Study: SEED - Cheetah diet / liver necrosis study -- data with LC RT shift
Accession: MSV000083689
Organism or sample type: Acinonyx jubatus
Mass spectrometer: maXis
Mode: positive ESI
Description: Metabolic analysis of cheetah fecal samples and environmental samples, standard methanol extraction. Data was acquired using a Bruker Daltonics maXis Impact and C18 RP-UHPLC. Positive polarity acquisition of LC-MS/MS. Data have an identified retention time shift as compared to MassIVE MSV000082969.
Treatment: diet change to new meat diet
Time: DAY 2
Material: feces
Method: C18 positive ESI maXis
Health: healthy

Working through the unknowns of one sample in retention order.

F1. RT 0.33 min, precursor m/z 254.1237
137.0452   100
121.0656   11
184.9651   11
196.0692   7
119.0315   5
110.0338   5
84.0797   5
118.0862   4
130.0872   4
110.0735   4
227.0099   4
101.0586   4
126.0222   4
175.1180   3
By mass alone: 137.0452 C5H5N4O+. Tentative formulas, best first: C10H16N5O3+ (52% of fragment height). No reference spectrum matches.

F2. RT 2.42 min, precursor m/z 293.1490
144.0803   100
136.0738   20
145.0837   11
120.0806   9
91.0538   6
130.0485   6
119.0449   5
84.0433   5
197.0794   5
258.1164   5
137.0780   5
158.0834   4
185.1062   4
Ion formula probably C15H21N2O4+.
Candidates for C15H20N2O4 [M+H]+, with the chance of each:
  NCCc1cn(C2OC(CO)C(O)C2O)c2ccccc12 (in silico) 15%
  other 85%
Fragment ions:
  m/z 84.0433 C4H6NO+
  m/z 91.0538 C7H7+
  m/z 119.0449 C3H7N2O3+
  m/z 120.0806 C8H10N+
  m/z 130.0485 C5H8NO3+
  m/z 144.0803 C10H10N+
  m/z 185.1062 C12H13N2+
  m/z 197.0794 C10H13O4+ (C5H8N2 lost)

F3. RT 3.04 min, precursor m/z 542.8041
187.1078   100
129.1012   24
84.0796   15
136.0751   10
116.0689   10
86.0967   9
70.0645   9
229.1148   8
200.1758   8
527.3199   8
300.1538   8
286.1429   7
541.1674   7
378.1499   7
By mass alone: 136.0751 C8H10NO+, 86.0967 C5H12N+, 70.0645 C4H8N+. No confident formula. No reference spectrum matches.

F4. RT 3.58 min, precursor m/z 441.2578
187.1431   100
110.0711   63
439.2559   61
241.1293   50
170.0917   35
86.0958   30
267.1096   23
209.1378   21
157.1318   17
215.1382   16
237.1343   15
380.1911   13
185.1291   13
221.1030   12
By mass alone: 170.0917 C7H12N3O2+, 86.0958 C5H12N+. Often a marker: 86.0958 (leucine or isoleucine immonium); isomers are possible. No confident formula. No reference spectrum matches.

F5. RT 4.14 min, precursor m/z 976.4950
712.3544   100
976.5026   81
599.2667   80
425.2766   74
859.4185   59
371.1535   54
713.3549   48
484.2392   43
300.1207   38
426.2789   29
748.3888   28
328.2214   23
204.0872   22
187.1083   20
No confident formula. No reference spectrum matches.

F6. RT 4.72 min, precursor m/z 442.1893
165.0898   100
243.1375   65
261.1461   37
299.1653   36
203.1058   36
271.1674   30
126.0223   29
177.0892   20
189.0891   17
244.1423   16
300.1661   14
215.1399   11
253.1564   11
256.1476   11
No confident formula. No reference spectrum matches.
